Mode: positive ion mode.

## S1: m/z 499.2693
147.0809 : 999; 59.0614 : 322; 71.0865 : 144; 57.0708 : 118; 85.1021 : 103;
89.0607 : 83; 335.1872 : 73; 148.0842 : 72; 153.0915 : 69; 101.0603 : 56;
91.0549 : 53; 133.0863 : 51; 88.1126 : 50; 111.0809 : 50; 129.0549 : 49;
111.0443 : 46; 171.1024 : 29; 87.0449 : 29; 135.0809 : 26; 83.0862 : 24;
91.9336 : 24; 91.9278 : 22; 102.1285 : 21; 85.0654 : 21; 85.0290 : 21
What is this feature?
By mass alone: 91.0549 C7H7+, 89.0607 C4H9O2+, 88.1126 C5H14N+, 85.1021 C6H13+, 71.0865 C5H11+, 59.0614 C2H7N2+, 57.0708 C4H9+. Formula: undetermined. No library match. RT 188 s.

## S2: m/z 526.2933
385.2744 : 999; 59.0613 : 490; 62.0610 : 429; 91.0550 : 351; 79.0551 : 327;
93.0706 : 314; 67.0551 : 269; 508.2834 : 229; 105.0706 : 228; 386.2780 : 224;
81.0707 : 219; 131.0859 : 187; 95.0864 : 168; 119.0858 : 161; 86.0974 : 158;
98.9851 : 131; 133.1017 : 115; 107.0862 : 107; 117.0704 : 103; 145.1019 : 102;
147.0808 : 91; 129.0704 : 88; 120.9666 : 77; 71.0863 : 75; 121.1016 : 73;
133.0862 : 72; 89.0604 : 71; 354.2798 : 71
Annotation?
The ion is C27H45NO7P+. Estimated probability 1.00. RT 188 s.
Peaks:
  508.2834 C27H43NO6P+ loss of H2O
  147.0808 C10H11O+
  145.1019 C11H13+
  133.1017 C10H13+
  131.0859 C10H11+
  129.0704 C10H9+
  121.1016 C9H13+
  119.0858 C9H11+
  117.0704 C9H9+
  107.0862 C8H11+
  105.0706 C8H9+
  98.9851 H4O4P+
  95.0864 C7H11+
  93.0706 C7H9+
  91.0550 C7H7+
  86.0974 C5H12N+
  81.0707 C6H9+
  79.0551 C6H7+
  71.0863 C5H11+
  67.0551 C5H7+
  62.0610 C2H8NO+

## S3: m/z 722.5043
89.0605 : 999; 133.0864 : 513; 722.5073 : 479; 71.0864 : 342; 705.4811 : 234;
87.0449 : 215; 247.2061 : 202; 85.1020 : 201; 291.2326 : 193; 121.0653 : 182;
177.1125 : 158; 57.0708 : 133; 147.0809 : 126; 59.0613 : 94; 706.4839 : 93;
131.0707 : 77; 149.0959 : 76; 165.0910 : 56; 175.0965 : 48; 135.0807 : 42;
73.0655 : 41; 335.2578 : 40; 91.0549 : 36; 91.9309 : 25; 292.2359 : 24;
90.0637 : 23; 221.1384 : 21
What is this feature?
[M+NH4]+ of C37H68O12; a weak lead is CCCCCCCCCc1ccc(OCCOCCOCCOCCOCCOCCOCCOCCOCCOCCOCCO)cc1 or something close to it. Likely class: Phenol ethers. Estimated probability 0.52. RT 195 s.
Structure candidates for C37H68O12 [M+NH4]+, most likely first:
  37% CCCCCCCCCc1ccc(OCCOCCOCCOCCOCCOCCOCCOCCOCCOCCOCCO)cc1
  11% CCCCCCC(C)(C)c1ccc(OCCOCCOCCOCCOCCOCCOCCOCCOCCOCCOCCO)cc1
  6% CCC(C)CCC(CC)c1ccc(OCCOCCOCCOCCOCCOCCOCCOCCOCCOCCOCCO)cc1
  46% other
Peaks:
  722.5073 C37H72NO12+ precursor
  705.4811 C37H69O12+ loss of NH3
  291.2326 C19H31O2+
  247.2061 C17H27O+
  177.1125 C8H17O4+
  175.0965 C8H15O4+
  165.0910 C10H13O2+
  149.0959 C10H13O+
  147.0809 C10H11O+
  135.0807 C9H11O+
  133.0864 C6H13O3+
  131.0707 C6H11O3+
  121.0653 C8H9O+
  89.0605 C4H9O2+
  87.0449 C4H7O2+
  85.1020 C6H13+
  73.0655 C4H9O+
  71.0864 C5H11+
  57.0708 C4H9+

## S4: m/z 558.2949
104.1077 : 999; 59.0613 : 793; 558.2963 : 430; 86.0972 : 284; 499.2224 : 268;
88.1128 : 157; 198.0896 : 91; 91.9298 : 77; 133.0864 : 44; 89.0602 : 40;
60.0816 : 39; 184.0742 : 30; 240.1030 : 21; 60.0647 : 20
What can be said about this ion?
Tentative composition C26H50KNO7P+. Another ion of the same compound would help confirm this. Estimated probability 0.82. RT 195 s.
Peaks:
  558.2963 C26H50KNO7P+ precursor
  499.2224 C23H41KO7P+ loss of C3H9N
  104.1077 C5H14NO+
  88.1128 C5H14N+
  86.0972 C5H12N+

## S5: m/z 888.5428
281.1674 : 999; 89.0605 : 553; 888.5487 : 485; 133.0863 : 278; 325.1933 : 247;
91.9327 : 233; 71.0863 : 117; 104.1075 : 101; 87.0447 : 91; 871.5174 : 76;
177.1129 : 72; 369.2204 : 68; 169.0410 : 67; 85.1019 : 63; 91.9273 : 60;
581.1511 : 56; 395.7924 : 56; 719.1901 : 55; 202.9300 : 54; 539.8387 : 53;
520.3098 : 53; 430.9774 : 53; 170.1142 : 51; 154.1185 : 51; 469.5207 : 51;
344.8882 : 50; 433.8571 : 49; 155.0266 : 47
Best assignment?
By mass alone: 104.1075 C5H14NO+, 89.0605 C4H9O2+, 87.0447 C4H7O2+, 85.1019 C6H13+, 71.0863 C5H11+. Formula: undetermined. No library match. RT 195 s.

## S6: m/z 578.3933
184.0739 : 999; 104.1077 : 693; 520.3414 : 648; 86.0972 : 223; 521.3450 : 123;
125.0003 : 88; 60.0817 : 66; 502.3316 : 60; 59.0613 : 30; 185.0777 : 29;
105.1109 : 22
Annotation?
By mass alone: 104.1077 C5H14NO+, 86.0972 C5H12N+, 60.0817 C3H10N+. Formula: undetermined. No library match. RT 195 s.

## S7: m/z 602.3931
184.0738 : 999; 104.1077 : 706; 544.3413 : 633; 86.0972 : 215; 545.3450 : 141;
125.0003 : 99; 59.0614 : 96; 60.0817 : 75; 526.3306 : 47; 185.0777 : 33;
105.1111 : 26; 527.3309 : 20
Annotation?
By mass alone: 104.1077 C5H14NO+, 86.0972 C5H12N+, 60.0817 C3H10N+, 59.0614 C2H7N2+. Formula: undetermined. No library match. RT 189 s.

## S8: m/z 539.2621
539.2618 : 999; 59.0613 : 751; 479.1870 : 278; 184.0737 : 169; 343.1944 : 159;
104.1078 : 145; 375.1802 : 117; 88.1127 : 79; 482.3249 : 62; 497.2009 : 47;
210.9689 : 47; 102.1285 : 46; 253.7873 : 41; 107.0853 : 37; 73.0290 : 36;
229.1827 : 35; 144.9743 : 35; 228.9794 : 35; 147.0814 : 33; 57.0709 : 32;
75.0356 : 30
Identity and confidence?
By mass alone: 104.1078 C5H14NO+, 102.1285 C6H16N+, 88.1127 C5H14N+, 59.0613 C2H7N2+. Formula: undetermined. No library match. RT 187 s.

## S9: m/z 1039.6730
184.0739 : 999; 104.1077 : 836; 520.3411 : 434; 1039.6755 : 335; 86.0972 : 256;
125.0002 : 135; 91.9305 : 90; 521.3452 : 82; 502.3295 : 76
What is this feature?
Tentative composition C52H101N2O14P2+. Likely class: Glycerophospholipids. Estimated probability 0.84. RT 197 s.
Peaks:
  1039.6755 C52H101N2O14P2+ precursor
  104.1077 C5H14NO+
  86.0972 C5H12N+

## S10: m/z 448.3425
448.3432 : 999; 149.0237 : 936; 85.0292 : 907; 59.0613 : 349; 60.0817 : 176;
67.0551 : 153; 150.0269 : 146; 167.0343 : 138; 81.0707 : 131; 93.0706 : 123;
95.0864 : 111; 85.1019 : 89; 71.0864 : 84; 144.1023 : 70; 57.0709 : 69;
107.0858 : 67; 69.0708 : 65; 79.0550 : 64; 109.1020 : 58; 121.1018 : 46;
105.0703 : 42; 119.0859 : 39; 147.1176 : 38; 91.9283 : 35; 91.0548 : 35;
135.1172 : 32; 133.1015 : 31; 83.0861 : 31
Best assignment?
Tentative composition C27H46NO4+. Estimated probability 0.71. RT 193 s.
Peaks:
  448.3432 C27H46NO4+ precursor
  167.0343 C8H7O4+
  149.0237 C8H5O3+
  147.1176 C11H15+
  144.1023 C7H14NO2+
  121.1018 C9H13+
  119.0859 C9H11+
  109.1020 C8H13+
  107.0858 C8H11+
  105.0703 C8H9+
  95.0864 C7H11+
  93.0706 C7H9+
  85.1019 C6H13+
  85.0292 C4H5O2+
  81.0707 C6H9+
  79.0550 C6H7+
  71.0864 C5H11+
  69.0708 C5H9+
  67.0551 C5H7+
  60.0817 C3H10N+
  57.0709 C4H9+

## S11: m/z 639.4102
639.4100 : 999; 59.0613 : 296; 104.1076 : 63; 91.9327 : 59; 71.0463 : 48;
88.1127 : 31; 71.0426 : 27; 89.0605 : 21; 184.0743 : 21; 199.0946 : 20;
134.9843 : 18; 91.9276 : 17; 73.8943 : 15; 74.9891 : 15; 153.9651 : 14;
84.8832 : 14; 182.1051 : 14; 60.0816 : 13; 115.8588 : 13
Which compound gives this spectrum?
Tentative composition C33H60NaO10+. Another ion of the same compound would help confirm this. RT 192 s.

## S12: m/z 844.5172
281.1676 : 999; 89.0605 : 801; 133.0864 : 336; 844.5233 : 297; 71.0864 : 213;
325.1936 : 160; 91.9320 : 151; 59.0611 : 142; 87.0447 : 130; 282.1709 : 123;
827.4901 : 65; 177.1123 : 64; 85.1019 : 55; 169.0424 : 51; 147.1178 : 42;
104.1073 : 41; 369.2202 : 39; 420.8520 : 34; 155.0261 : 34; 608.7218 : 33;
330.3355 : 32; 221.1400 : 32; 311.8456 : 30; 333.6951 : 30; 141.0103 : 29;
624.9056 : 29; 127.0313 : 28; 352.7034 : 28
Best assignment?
By mass alone: 89.0605 C4H9O2+, 87.0447 C4H7O2+, 85.1019 C6H13+, 71.0864 C5H11+, 59.0611 C2H7N2+. Formula: undetermined. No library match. RT 188 s.

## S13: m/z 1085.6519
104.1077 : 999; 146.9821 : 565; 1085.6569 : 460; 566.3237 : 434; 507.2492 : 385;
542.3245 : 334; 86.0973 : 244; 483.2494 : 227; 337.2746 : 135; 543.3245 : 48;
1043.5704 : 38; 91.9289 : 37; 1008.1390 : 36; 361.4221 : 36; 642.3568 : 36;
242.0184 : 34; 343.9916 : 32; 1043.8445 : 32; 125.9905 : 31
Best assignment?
Tentative composition C54H100N2NaO14P2+. Estimated probability 0.64. RT 189 s.
Peaks:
  1085.6569 C54H100N2NaO14P2+ precursor
  104.1077 C5H14NO+
  86.0973 C5H12N+

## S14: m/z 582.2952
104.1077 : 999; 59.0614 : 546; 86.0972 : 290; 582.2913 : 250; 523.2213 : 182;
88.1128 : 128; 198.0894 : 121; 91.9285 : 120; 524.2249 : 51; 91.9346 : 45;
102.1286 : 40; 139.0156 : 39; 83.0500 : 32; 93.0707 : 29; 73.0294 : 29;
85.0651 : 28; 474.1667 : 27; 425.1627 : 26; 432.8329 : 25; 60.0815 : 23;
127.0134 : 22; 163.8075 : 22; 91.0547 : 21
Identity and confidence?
C28H50KNO7P+; most likely C28H50NO7P as [M+K]+. No structure assigned. Likely class: Glycerophospholipids. Estimated probability 0.86. RT 188 s.
Peaks:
  523.2213 C25H41KO7P+ loss of C3H9N
  104.1077 C5H14NO+
  102.1286 C6H16N+
  88.1128 C5H14N+
  86.0972 C5H12N+

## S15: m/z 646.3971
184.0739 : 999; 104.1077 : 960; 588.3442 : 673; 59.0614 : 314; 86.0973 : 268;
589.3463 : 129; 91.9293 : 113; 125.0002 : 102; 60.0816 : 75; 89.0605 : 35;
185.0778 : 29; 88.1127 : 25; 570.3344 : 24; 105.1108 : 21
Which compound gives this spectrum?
By mass alone: 104.1077 C5H14NO+, 86.0973 C5H12N+, 60.0816 C3H10N+, 59.0614 C2H7N2+. Formula: undetermined. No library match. RT 191 s.

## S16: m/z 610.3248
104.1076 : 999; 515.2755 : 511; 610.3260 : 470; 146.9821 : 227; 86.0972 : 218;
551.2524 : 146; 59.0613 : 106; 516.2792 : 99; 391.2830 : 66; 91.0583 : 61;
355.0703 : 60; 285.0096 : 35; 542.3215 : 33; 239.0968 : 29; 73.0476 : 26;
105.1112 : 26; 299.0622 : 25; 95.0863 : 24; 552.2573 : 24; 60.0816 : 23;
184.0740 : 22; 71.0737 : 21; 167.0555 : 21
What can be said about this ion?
Mass differences fit C3H9N to 551.2524. By mass alone: 104.1076 C5H14NO+, 86.0972 C5H12N+, 59.0613 C2H7N2+. Formula: undetermined. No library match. RT 192 s.

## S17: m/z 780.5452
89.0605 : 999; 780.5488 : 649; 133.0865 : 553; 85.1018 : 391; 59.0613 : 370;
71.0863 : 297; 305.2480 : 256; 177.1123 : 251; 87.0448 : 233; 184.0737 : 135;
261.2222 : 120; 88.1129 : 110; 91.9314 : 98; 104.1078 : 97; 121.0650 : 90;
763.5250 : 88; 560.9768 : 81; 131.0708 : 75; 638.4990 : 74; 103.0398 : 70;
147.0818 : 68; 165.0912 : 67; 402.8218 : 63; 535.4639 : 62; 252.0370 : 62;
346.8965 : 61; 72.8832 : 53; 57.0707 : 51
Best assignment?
Tentative composition C40H78NO13+. Estimated probability 0.66. RT 197 s.
Peaks:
  780.5488 C40H78NO13+ precursor
  763.5250 C40H75O13+ loss of NH3
  638.4990 C37H68NO7+
  305.2480 C20H33O2+
  261.2222 C18H29O+
  252.0370 C7H10NO9+
  177.1123 C8H17O4+
  165.0912 C10H13O2+
  147.0818 C10H11O+
  133.0865 C6H13O3+
  131.0708 C6H11O3+
  121.0650 C8H9O+
  103.0398 C4H7O3+
  89.0605 C4H9O2+
  87.0448 C4H7O2+
  85.1018 C6H13+
  71.0863 C5H11+
  57.0707 C4H9+

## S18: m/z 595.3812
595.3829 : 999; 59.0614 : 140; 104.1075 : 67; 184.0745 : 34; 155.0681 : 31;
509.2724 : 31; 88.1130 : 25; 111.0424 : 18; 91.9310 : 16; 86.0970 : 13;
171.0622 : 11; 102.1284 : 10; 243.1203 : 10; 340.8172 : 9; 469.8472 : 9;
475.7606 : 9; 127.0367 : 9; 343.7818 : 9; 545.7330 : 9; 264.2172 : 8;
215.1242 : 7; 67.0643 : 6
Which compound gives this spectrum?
Tentative composition C31H56NaO9+. Another ion of the same compound would help confirm this. RT 196 s.

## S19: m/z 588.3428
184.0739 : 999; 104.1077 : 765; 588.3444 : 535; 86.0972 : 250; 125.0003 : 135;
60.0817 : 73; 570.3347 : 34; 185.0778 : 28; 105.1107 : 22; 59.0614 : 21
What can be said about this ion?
By mass alone: 104.1077 C5H14NO+, 86.0972 C5H12N+, 60.0817 C3H10N+. Formula: undetermined. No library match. RT 191 s.

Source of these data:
Organism: Homo sapiens
Acquired on: Q-Exactive
Preparation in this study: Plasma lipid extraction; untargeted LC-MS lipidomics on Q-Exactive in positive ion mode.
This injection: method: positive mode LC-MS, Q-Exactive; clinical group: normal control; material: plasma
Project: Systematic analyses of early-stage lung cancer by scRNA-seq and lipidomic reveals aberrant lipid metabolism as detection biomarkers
